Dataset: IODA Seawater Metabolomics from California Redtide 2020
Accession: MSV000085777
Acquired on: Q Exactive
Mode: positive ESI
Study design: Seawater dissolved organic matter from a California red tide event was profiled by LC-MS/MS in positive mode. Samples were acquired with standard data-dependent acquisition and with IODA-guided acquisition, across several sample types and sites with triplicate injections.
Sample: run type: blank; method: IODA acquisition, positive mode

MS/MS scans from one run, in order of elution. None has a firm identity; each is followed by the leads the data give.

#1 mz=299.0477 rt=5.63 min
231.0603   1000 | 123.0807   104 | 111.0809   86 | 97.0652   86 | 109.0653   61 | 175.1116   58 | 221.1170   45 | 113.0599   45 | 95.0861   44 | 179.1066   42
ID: Low-mass fragments fit 97.0652 C6H9O+. Formula candidates: C15H11N2O3S+, score 0.13.

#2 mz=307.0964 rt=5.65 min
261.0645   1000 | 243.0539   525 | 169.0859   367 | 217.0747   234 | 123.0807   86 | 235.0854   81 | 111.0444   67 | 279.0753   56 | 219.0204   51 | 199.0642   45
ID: Low-mass fragments fit 111.0444 C6H7O2+.

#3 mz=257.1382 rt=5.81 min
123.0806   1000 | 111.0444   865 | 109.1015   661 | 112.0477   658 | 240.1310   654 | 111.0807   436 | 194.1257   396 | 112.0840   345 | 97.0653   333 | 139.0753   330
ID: Ion C13H21O5+, likely [M+H]+ of C13H20O5; structure open. Estimated probability 0.76.
Peak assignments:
  97.0653 C6H9O+
  109.1015 C8H13+
  111.0444 C6H7O2+
  111.0807 C7H11O+
